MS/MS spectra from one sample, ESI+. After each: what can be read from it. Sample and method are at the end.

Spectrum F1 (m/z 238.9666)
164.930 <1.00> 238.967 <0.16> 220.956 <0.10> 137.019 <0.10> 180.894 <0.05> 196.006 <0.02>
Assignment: Reads as inorganic or metal-containing ion. tR 0.6 min.

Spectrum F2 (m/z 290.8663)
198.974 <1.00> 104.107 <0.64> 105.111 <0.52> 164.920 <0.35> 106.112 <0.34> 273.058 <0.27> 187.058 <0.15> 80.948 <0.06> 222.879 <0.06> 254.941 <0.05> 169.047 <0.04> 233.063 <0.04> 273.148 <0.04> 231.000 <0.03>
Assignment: Reads as inorganic or metal-containing ion. A better scan would help confirm this. tR 0.6 min.

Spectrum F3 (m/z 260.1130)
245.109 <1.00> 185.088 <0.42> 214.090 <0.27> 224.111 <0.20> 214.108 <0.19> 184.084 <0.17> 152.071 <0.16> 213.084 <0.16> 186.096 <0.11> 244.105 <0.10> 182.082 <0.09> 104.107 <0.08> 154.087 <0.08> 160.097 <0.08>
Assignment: Ion formula probably C11H18NO6+. A better scan would help confirm this. tR 0.6 min.

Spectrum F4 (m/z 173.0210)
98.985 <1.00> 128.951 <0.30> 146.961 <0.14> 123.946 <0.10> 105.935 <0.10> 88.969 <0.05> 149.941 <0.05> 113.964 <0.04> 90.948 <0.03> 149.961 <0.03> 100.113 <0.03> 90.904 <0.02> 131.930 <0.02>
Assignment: Ion formula probably C3H10O6P+. The call may need more than this one scan. tR 0.8 min.
Assigned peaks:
- 98.985 = H4O4P+
Possible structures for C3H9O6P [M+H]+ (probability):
- Glycerol 3-phosphate, O=P(O)(O)OCC(O)CO: 0.26
- Glycerol 2-phosphate, O=P(O)(O)OC(CO)CO: 0.12
- 1,2-dihydroxypropyl dihydrogen phosphate, CC(O)C(O)OP(=O)(O)O: 0.03
- 1,1-dihydroxypropan-2-yl dihydrogen phosphate, CC(OP(=O)(O)O)C(O)O: 0.03
- something else: 0.56

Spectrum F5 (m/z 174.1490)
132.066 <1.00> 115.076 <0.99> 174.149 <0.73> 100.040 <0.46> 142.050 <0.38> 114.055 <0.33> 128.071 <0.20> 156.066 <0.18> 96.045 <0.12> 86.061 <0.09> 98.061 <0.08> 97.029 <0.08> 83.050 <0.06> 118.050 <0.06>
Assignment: C9H20NO2+; most likely C9H20NO2 as [M]+. No structure assigned. Some main peaks are unassigned, so the spectrum may be mixed. tR 1.1 min.

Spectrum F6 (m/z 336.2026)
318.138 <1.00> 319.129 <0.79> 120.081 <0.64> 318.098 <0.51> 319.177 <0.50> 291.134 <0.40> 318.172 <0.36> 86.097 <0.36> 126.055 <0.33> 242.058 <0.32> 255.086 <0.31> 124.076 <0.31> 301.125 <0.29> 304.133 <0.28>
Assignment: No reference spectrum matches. No confident formula. Losses from the precursor: NH3 to 319.177. Low-mass fragments fit 126.055 C6H8NO2+, 124.076 C7H10NO+, 120.081 C8H10N+, 86.097 C5H12N+. Possible markers: 120.081 (phenylalanine immonium), 86.097 (leucine or isoleucine immonium). tR 2.9 min.

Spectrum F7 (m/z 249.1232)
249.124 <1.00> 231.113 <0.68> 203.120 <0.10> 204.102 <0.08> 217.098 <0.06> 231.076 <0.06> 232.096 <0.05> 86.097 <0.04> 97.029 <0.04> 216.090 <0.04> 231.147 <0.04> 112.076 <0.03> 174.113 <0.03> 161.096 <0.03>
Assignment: Ion formula C13H17N2O3+; adduct and structure open. A better scan would help confirm this. tR 3.0 min.
Assigned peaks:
- 249.124 = C13H17N2O3+ (precursor)
- 231.113 = C13H15N2O2+
- 217.098 = C12H13N2O2+
- 204.102 = C12H14NO2+
- 161.096 = C11H13O+
- 112.076 = C6H10NO+
- 97.029 = C5H5O2+
- 86.097 = C5H12N+

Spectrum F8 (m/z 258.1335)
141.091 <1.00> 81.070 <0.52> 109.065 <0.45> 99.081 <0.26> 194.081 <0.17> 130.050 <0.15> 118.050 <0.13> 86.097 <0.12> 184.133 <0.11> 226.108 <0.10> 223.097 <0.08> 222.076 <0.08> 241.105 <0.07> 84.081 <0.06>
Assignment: C12H20NO5+; most likely C12H19NO5 as [M+H]+. No structure assigned. tR 3.1 min.
Assigned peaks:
- 226.108 = C11H16NO4+
- 223.097 = C12H15O4+
- 194.081 = C10H12NO3+
- 184.133 = C10H18NO2+
- 141.091 = C8H13O2+
- 130.050 = C5H8NO3+
- 118.050 = C4H8NO3+
- 109.065 = C7H9O+
- 99.081 = C6H11O+
- 86.097 = C5H12N+
- 84.081 = C5H10N+
- 81.070 = C6H9+

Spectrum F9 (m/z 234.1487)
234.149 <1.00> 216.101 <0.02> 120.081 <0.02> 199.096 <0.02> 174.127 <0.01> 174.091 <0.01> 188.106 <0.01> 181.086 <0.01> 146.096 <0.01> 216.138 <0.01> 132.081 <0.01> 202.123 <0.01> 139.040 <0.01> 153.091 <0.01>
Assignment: Ion formula probably C14H20NO2+. tR 3.2 min.
Assigned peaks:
- 234.149 = C14H20NO2+ (precursor)
- 216.138 = C14H18NO+
- 202.123 = C13H16NO+
- 174.127 = C12H16N+
- 153.091 = C9H13O2+
- 146.096 = C10H12N+
- 132.081 = C9H10N+
- 120.081 = C8H10N+

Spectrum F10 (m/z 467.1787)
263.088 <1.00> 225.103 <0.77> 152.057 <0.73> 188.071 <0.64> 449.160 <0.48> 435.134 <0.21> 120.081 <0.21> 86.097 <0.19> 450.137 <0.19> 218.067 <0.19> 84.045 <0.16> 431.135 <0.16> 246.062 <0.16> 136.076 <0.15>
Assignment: C21H23N8O5+; most likely C21H22N8O5 as [M+H]+. No structure assigned. tR 3.7 min.
Assigned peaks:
- 431.135 = C21H17N7O4+•
- 246.062 = C8H6N8O2+•
- 225.103 = C14H13N2O+
- 188.071 = C11H10NO2+
- 152.057 = C5H6N5O+
- 136.076 = C8H10NO+
- 120.081 = C8H10N+
- 86.097 = C5H12N+
- 84.045 = C4H6NO+

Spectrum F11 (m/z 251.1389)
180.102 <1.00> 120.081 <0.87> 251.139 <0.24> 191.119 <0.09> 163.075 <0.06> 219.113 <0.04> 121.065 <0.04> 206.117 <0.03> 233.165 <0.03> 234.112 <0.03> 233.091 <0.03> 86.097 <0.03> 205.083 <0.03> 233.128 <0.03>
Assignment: Tentatively COC(=O)C(Cc1ccccc1)NC(=O)C(C)N or a related isomer (C13H18N2O3, [M+H]+). Likely class: Carboxylic acids and derivatives. tR 3.9 min.
Assigned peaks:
- 251.139 = C13H19N2O3+ (precursor)
- 219.113 = C12H15N2O2+
- 191.119 = C11H15N2O+
- 180.102 = C10H14NO2+
- 163.075 = C10H11O2+
- 121.065 = C8H9O+
- 120.081 = C8H10N+
Possible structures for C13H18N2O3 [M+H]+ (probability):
- COC(=O)C(Cc1ccccc1)NC(=O)C(C)N: 0.63
- something else: 0.37

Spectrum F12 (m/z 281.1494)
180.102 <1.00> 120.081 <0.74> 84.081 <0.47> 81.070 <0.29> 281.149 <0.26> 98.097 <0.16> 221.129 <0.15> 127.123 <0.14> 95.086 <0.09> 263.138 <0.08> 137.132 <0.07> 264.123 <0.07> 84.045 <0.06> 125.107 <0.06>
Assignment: C14H21N2O4+; most likely C14H20N2O4 as [M+H]+. No structure assigned. Likely class: Carboxylic acids and derivatives. tR 4.0 min.
Assigned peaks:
- 281.149 = C14H21N2O4+ (precursor)
- 221.129 = C12H17N2O2+
- 180.102 = C10H14NO2+
- 137.132 = C10H17+
- 127.123 = C7H15N2+
- 125.107 = C7H13N2+
- 120.081 = C8H10N+
- 98.097 = C6H12N+
- 95.086 = C7H11+
- 84.081 = C5H10N+
- 84.045 = C4H6NO+
- 81.070 = C6H9+

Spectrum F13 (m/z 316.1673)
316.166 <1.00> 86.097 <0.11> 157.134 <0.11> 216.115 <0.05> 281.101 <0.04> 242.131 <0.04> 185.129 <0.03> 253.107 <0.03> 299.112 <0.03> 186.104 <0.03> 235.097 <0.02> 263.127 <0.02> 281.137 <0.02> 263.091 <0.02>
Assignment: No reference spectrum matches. No confident formula. Low-mass fragments fit 157.134 C8H17N2O+, 86.097 C5H12N+. Possible markers: 86.097 (leucine or isoleucine immonium). tR 4.1 min.

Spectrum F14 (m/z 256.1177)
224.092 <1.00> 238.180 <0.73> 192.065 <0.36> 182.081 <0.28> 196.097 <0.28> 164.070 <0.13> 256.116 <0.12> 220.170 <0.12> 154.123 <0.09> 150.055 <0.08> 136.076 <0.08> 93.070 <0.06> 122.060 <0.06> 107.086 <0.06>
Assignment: C12H18NO5+; most likely C12H17NO5 as [M+H]+. No structure assigned. tR 4.6 min.
Assigned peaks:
- 256.116 = C12H18NO5+ (precursor)
- 224.092 = C11H14NO4+
- 196.097 = C10H14NO3+
- 192.065 = C10H10NO3+
- 182.081 = C9H12NO3+
- 164.070 = C9H10NO2+
- 154.123 = C9H16NO+
- 150.055 = C8H8NO2+
- 136.076 = C8H10NO+
- 122.060 = C7H8NO+
- 107.086 = C8H11+
- 93.070 = C7H9+
Possible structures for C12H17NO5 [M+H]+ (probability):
- COC(=O)CCC1(C)C=C(CC(=O)OC)NC1=O: 0.08
- COC(=O)C=C1CNC(=O)C1(C)CCC(=O)OC: 0.06
- COC(=O)CCC1C(=O)NC2(C)OC(=O)CC12C: 0.04
- something else: 0.82

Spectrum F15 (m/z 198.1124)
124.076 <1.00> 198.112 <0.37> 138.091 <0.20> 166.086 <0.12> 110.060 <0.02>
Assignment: C10H16NO3+; most likely C10H15NO3 as [M+H]+. No structure assigned. tR 5.0 min.
Assigned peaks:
- 198.112 = C10H16NO3+ (precursor)
- 166.086 = C9H12NO2+
- 138.091 = C8H12NO+
- 124.076 = C7H10NO+

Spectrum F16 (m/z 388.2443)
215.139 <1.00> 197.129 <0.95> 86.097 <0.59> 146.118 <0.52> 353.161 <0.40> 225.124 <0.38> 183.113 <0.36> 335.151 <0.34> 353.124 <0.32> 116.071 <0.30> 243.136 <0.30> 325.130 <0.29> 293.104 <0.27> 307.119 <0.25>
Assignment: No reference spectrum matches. Candidate ion formulas, none certain: C18H34N3O6+ 0.21. Low-mass fragments fit 146.118 C7H16NO2+, 116.071 C5H10NO2+, 86.097 C5H12N+. Possible markers: 86.097 (leucine or isoleucine immonium). tR 5.2 min.

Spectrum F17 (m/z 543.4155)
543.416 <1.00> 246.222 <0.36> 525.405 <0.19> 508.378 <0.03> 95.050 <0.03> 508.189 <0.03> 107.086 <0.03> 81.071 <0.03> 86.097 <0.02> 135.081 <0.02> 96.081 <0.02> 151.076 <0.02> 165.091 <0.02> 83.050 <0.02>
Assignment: Ion formula probably C33H55N2O4+. This ion alone may not settle the call. tR 5.8 min.
Assigned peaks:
- 543.416 = C33H55N2O4+ (precursor)
- 246.222 = C17H28N+
- 165.091 = C10H13O2+
- 151.076 = C9H11O2+
- 135.081 = C9H11O+
- 107.086 = C8H11+
- 96.081 = C6H10N+
- 95.050 = C6H7O+
- 86.097 = C5H12N+
- 83.050 = C5H7O+
- 81.071 = C6H9+

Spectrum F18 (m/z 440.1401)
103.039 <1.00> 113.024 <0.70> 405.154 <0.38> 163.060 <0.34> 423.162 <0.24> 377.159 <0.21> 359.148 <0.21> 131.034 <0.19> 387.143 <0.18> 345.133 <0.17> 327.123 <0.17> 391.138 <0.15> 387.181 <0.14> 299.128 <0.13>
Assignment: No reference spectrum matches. No confident formula. Low-mass fragments fit 113.024 C5H5O3+, 103.039 C4H7O3+. tR 5.8 min.

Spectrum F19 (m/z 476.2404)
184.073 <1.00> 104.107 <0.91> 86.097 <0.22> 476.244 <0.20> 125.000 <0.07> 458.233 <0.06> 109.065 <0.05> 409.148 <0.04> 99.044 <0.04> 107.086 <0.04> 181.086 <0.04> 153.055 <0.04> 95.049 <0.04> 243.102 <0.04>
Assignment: A weak lead: LPC 14:4;O, C22H38NO8P, [M+H]+. tR 6.4 min.
Assigned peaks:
- 476.244 = C22H39NO8P+ (precursor)
- 458.233 = C22H37NO7P+
- 184.073 = C5H15NO4P+
- 125.000 = C2H6O4P+
- 109.065 = C7H9O+
- 104.107 = C5H14NO+
- 99.044 = C5H7O2+
- 86.097 = C5H12N+

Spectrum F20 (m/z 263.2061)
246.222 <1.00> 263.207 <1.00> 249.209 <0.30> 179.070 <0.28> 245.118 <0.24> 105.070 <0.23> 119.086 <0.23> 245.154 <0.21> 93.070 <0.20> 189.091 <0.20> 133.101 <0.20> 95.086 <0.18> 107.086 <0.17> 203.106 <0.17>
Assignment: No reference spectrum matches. No confident formula. tR 7.4 min.

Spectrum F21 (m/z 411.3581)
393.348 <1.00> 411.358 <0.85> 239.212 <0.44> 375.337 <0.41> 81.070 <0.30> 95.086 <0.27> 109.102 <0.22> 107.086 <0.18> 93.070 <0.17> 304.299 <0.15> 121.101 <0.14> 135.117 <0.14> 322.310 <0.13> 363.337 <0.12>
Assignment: Ion formula C24H47N2O3+; adduct and structure open. tR 7.8 min.
Assigned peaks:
- 411.358 = C24H47N2O3+ (precursor)
- 375.337 = C24H43N2O+
- 239.212 = C14H27N2O+
- 135.117 = C10H15+
- 121.101 = C9H13+
- 109.102 = C8H13+
- 107.086 = C8H11+
- 95.086 = C7H11+
- 93.070 = C7H9+
- 81.070 = C6H9+

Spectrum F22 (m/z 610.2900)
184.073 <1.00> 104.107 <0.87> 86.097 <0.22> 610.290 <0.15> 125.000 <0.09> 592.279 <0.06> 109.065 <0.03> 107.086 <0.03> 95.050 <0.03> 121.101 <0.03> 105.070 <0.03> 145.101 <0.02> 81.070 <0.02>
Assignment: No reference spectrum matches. No confident formula. Low-mass fragments fit 104.107 C5H14NO+, 86.097 C5H12N+. Possible markers: 104.107 (choline). tR 7.8 min.

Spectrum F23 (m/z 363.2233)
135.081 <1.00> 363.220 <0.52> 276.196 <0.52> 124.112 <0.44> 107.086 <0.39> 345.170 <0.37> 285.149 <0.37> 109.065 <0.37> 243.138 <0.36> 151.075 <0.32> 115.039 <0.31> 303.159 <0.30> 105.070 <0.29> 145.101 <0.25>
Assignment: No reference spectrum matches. No confident formula. Low-mass fragments fit 135.081 C9H11O+, 124.112 C8H14N+, 115.039 C5H7O3+, 109.065 C7H9O+, 107.086 C8H11+, 105.070 C8H9+. tR 8.2 min.

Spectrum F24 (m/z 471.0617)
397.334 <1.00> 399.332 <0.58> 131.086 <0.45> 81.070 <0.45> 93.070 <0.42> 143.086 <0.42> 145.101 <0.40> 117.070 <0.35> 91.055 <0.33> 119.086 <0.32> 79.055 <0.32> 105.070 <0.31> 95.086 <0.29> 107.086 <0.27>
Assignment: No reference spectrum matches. No confident formula. Low-mass fragments fit 143.086 C11H11+, 131.086 C10H11+, 119.086 C9H11+, 117.070 C9H9+, 107.086 C8H11+, 105.070 C8H9+, 95.086 C7H11+, 93.070 C7H9+, 91.055 C7H7+, 81.070 C6H9+, 79.055 C6H7+. Possible markers: 91.055 (benzyl or tropylium). tR 8.5 min.

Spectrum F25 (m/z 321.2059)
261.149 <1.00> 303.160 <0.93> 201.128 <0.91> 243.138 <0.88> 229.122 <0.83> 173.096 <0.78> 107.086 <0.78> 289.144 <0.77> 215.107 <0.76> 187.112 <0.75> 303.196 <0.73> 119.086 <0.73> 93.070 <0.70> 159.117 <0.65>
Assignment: C19H29O4+; most likely C19H28O4 as [M+H]+. No structure assigned. tR 8.8 min.
Assigned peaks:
- 303.196 = C19H27O3+
- 261.149 = C16H21O3+
- 243.138 = C16H19O2+
- 201.128 = C14H17O+
- 187.112 = C13H15O+
- 173.096 = C12H13O+
- 159.117 = C12H15+
- 119.086 = C9H11+
- 107.086 = C8H11+
- 93.070 = C7H9+

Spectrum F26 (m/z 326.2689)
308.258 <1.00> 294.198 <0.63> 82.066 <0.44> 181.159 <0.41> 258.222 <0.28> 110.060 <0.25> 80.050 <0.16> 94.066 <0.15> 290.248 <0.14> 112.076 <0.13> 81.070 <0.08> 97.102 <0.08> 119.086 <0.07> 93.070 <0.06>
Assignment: Ion formula C19H36NO3+; adduct and structure open. tR 8.9 min.
Assigned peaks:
- 258.222 = C18H28N+
- 181.159 = C12H21O+
- 119.086 = C9H11+
- 112.076 = C6H10NO+
- 110.060 = C6H8NO+
- 97.102 = C7H13+
- 94.066 = C6H8N+
- 93.070 = C7H9+
- 82.066 = C5H8N+
- 81.070 = C6H9+
- 80.050 = C5H6N+

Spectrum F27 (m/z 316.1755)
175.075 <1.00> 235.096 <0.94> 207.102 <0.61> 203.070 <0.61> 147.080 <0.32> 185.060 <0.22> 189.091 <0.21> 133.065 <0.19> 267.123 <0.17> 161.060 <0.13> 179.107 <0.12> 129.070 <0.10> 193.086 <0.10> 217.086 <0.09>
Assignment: C15H26NO6+; most likely C15H22O6 as [M+NH4]+. No structure assigned. tR 9.0 min.
Assigned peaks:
- 235.096 = C13H15O4+
- 217.086 = C13H13O3+
- 207.102 = C12H15O3+
- 203.070 = C12H11O3+
- 189.091 = C12H13O2+
- 185.060 = C12H9O2+
- 179.107 = C11H15O2+
- 161.060 = C10H9O2+
- 147.080 = C10H11O+
- 133.065 = C9H9O+
- 129.070 = C10H9+

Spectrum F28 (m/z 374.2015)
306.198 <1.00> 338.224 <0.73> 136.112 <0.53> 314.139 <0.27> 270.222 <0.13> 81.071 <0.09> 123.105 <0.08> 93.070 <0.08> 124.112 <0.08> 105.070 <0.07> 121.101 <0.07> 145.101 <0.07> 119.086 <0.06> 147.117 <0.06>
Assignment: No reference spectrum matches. No confident formula. Low-mass fragments fit 136.112 C9H14N+, 124.112 C8H14N+, 121.101 C9H13+, 119.086 C9H11+, 105.070 C8H9+, 93.070 C7H9+, 81.071 C6H9+. tR 9.0 min.

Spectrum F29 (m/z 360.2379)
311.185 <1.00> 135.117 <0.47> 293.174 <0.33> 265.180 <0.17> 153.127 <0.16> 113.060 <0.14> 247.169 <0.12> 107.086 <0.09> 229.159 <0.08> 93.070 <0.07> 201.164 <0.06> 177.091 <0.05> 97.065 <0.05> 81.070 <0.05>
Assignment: C18H34NO6+; most likely C18H30O6 as [M+NH4]+. No structure assigned. tR 9.1 min.

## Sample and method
Source given for the study: environmental samples
Acquired on: Q Exactive
Preparation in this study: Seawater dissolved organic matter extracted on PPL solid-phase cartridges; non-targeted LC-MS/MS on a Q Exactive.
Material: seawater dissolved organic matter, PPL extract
Extract: PPL solid-phase extraction
Setting: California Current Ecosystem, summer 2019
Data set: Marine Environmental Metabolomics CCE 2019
